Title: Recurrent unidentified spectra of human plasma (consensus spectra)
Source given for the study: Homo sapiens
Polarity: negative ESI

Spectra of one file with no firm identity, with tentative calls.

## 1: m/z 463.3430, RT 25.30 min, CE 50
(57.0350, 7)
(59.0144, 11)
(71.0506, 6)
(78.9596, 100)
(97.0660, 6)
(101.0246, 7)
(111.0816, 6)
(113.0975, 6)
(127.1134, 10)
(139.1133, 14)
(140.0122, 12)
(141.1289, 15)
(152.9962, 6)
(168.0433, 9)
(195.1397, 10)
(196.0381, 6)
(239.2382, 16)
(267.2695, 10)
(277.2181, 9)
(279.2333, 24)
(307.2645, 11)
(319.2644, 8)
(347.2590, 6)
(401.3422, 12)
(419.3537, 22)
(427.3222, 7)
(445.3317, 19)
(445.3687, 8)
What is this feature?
C28H47O5-; most likely C28H48O5 as [M-H]-. No structure assigned. This scan alone may not settle the call. Confidence 0.93.
Fragment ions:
  445.3317 C28H45O4-
  427.3222 C28H43O3-
  419.3537 C27H47O3-
  401.3422 C27H45O2-
  347.2590 C22H35O3-
  319.2644 C21H35O2-
  307.2645 C20H35O2-
  279.2333 C18H31O2-
  267.2695 C18H35O-
  239.2382 C16H31O-
  195.1397 C12H19O2-
  141.1289 C9H17O-
  140.0122 C6H4O4-•
  139.1133 C9H15O-
  127.1134 C8H15O-
  113.0975 C7H13O-
  111.0816 C7H11O-
  101.0246 C4H5O3-
  97.0660 C6H9O-
  71.0506 C4H7O-
  59.0144 C2H3O2-
  57.0350 C3H5O-

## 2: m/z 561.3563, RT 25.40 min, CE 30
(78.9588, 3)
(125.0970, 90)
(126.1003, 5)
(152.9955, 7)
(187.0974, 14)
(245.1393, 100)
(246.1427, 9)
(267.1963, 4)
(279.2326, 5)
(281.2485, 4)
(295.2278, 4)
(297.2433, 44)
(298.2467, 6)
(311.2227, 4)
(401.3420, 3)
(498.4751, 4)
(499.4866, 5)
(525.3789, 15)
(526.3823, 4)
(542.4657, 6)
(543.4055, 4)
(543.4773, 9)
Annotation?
Precursor loses HCl to 525.3789. Low-mass fragments fit 125.0970 C8H13O-. No confident formula. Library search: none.

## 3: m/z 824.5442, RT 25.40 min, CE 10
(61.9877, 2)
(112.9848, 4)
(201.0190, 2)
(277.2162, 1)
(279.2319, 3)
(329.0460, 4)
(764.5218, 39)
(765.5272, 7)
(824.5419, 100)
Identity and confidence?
C45H79NO10P-; most likely C44H78NO8P as [M+HCOO]-. No structure assigned. Confidence 0.95.
Fragment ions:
  824.5419 C45H79NO10P- precursor
  764.5218 C43H75NO8P-
  279.2319 C18H31O2-

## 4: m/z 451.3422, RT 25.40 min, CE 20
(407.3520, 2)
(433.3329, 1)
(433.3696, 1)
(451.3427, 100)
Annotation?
C27H47O5-; most likely C27H48O5 as [M-H]-. No structure assigned. Class: Steroids and steroid derivatives. Confidence 0.75.
Fragment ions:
  451.3427 C27H47O5- precursor
  433.3329 C27H45O4-
  407.3520 C26H47O3-
Candidates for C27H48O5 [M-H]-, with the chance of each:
  5beta-Bufol, CC(CCCC(C)(O)CO)C1CCC2C3C(O)CC4CC(O)CCC4(C)C3CC(O)C12C 7%
  5beta-Cholestane-2beta,3alpha,7alpha,12alpha,26-pentol, CC(CO)CCCC(C)C1CCC2C3C(O)CC4CC(O)C(O)CC4(C)C3CC(O)C12C 5%
  5b-Cholestane-3a,7a,12a,24,25-pentol, CC(CCC(O)C(C)(C)O)C1CCC2C3C(O)CC4CC(O)CCC4(C)C3CC(O)C12C 4%
  5beta-cholestane-3alpha,7alpha,12alpha,24,26-pentol, CC(CO)C(O)CCC(C)C1CCC2C3C(O)CC4CC(O)CCC4(C)C3CC(O)C12C 4%
  CC(CO)CC(O)CC(C)C1CCC2C3C(O)CC4CC(O)CCC4(C)C3CC(O)C12C 3%
  other 77%

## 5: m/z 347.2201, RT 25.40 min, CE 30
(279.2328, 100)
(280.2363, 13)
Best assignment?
A weak lead: FA 18:2, C18H32O2, [M-H+HCOONa]-. This ion alone may not settle the call. Confidence 0.61.
Fragment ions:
  279.2328 C18H31O2-

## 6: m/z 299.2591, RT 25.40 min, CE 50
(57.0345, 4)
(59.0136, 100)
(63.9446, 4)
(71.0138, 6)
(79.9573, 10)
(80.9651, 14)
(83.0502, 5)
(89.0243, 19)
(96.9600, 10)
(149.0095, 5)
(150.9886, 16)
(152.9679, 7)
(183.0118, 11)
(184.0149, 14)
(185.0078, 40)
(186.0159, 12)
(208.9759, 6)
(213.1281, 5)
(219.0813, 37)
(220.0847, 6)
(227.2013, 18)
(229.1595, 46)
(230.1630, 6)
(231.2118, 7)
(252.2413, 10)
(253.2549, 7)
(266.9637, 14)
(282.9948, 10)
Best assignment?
The ion is C18H35O3-. Some main peaks are unassigned, so the spectrum may be mixed.

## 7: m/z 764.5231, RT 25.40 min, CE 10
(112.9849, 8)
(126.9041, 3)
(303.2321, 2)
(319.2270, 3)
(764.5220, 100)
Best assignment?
Tentative composition C43H75NO8P-.

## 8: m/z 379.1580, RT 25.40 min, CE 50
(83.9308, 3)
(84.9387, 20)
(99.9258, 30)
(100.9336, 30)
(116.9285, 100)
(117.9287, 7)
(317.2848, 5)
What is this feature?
Likely metal adduct ion. Confidence 0.55.

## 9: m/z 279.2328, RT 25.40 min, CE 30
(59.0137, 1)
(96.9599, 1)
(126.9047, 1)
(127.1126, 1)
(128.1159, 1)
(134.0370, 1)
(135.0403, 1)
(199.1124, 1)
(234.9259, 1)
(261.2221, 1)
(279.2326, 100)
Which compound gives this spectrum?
The ion is C18H31O2-. Possibly formed in the source.

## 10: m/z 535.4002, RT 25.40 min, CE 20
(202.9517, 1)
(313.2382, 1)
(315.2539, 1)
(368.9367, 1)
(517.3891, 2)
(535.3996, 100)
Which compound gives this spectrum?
C32H55O6-; most likely C32H56O6 as [M-H]-. No structure assigned. Confidence 0.72.
Fragment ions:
  535.3996 C32H55O6- precursor
  517.3891 C32H53O5-
  315.2539 C18H35O4-
  313.2382 C18H33O4-

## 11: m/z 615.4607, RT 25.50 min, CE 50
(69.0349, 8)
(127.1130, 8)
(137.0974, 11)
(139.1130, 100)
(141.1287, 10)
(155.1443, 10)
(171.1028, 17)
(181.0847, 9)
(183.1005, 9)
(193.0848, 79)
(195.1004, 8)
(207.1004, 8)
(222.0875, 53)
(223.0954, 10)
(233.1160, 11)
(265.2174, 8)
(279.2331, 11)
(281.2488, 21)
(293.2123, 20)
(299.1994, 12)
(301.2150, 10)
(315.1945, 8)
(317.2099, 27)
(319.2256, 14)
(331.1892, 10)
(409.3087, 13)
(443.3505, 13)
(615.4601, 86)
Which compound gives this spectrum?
Low-mass fragments fit 171.1028 C9H15O3-, 155.1443 C10H19O-, 141.1287 C9H17O-, 139.1130 C9H15O-, 137.0974 C9H13O-, 127.1130 C8H15O-, 69.0349 C4H5O-. No confident formula. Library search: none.

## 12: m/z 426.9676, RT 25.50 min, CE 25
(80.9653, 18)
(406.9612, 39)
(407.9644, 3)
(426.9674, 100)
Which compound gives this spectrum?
Likely inorganic or metal-containing ion. Confidence 0.80.

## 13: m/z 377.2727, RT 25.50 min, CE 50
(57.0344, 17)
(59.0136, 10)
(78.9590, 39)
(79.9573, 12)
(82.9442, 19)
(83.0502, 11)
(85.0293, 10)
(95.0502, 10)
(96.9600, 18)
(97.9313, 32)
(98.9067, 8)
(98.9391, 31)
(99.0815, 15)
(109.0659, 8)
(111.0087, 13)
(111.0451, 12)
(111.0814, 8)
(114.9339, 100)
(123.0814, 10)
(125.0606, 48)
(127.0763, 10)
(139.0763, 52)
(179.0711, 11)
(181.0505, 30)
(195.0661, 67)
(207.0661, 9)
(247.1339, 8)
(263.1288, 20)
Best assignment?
Low-mass fragments fit 127.0763 C7H11O2-, 125.0606 C7H9O2-, 123.0814 C8H11O-, 111.0814 C7H11O-, 111.0451 C6H7O2-, 111.0087 C5H3O3-, 109.0659 C7H9O-, 99.0815 C6H11O-, 95.0502 C6H7O-, 85.0293 C4H5O2-, 83.0502 C5H7O-, 59.0136 C2H3O2-, 57.0344 C3H5O-. No confident formula. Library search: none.

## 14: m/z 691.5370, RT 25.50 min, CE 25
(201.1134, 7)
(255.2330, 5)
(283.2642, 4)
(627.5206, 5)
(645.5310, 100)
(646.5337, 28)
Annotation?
Likely inorganic or metal-containing ion. This scan alone may not settle the call. Confidence 0.78.

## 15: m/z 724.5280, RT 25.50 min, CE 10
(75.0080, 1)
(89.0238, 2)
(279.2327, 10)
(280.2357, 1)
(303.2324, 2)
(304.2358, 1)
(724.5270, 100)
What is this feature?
C41H75NO7P-; most likely C41H76NO7P as [M-H]-. No structure assigned. Confidence 0.91.
Fragment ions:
  724.5270 C41H75NO7P- precursor
  303.2324 C20H31O2-
  279.2327 C18H31O2-
  89.0238 C3H5O3-
  75.0080 C2H3O3-

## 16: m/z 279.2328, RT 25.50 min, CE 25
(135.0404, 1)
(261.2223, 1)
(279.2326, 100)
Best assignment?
C18H31O2-; most likely C18H32O2 as [M-H]-. No structure assigned. This scan alone may not settle the call. Confidence 0.88.
Fragment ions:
  279.2326 C18H31O2- precursor
  261.2223 C18H29O-

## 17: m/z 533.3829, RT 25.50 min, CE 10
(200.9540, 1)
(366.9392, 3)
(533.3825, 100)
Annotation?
Tentative composition C32H53O6-. This ion alone may not settle the call.

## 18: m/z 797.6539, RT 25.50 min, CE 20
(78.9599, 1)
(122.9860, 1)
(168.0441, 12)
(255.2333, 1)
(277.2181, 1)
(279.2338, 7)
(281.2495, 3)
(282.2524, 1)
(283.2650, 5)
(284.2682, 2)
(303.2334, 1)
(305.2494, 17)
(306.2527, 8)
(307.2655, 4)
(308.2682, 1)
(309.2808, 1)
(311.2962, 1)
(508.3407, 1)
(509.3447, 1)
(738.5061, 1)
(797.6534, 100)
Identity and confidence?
Likely the lipid SM 41:2;O2 (C46H91N2O6P, [M-H]-).

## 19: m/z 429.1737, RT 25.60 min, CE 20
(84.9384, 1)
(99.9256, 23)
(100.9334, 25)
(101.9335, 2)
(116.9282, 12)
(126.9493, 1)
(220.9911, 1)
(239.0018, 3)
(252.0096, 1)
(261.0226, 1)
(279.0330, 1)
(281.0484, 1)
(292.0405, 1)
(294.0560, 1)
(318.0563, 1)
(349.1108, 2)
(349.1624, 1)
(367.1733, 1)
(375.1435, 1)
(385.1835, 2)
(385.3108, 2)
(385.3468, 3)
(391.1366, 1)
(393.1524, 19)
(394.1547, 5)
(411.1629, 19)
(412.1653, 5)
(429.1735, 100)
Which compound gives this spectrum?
Precursor loses H2O to 411.1629, 2 H2O to 393.1524. No confident formula. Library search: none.
